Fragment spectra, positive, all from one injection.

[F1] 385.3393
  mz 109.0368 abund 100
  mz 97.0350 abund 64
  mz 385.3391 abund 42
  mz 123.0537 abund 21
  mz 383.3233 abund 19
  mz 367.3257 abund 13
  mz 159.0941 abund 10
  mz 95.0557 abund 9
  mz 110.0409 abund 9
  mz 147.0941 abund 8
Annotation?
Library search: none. No formula scored well. Retention 7.0 min.

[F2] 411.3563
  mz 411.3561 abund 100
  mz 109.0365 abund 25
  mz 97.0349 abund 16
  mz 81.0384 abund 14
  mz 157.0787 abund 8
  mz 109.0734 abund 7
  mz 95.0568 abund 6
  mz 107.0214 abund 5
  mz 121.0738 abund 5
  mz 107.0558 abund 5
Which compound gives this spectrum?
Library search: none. No formula scored well. Retention 7.6 min.

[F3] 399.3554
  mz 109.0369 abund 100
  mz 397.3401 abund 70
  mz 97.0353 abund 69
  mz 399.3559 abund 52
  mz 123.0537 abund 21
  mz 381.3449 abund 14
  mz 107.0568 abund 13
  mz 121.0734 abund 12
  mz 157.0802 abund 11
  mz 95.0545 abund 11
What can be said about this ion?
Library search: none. No formula scored well. Neutral losses: H2O to 381.3449. Retention 7.3 min.

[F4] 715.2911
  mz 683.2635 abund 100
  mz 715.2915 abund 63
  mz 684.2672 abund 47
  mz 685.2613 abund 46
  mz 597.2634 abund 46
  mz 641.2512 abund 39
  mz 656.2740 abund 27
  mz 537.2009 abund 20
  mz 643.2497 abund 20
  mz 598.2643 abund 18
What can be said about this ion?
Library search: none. No formula scored well. Neutral losses: CH4O to 683.2635. Retention 7.0 min.

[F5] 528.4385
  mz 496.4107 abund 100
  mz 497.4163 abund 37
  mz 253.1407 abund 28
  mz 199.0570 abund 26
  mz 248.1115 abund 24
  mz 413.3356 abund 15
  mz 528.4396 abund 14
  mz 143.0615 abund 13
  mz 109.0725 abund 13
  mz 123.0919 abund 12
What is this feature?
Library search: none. No formula scored well. Neutral losses: CH4O to 496.4107. Small ions: 123.0919 C7H11N2+. Retention 7.6 min.

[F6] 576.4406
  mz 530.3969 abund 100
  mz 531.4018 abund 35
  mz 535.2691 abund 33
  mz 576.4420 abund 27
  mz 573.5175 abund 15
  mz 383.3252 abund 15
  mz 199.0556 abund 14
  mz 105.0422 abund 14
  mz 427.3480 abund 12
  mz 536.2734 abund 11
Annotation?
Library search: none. No formula scored well. Neutral losses: C2H6O to 530.3969. Retention 7.6 min.

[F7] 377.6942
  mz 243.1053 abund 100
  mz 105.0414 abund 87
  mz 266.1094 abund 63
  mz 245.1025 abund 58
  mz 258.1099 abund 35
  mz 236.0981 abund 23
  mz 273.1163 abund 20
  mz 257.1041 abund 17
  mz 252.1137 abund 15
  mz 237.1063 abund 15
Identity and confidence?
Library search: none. No formula scored well. Retention 7.1 min.

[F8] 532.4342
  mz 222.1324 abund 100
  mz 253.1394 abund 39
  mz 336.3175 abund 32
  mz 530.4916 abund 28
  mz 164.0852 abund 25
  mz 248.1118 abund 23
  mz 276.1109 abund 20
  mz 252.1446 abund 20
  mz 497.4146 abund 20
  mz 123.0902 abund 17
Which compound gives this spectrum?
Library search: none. No formula scored well. Retention 7.5 min.

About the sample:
Organism: Moorena bouillonii
Acquired on: impact HD
This injection: latitude and longitude as deposited: 15.16 N, 145.76 E; material: cyanobacterial biomass; setting: Saipan; shrimp association: shrimp; extract: dichloromethane-methanol (2:1)
Study: Moorena bouillonii extracts
Tags: Cyanobacterium, Moorena bouillonii
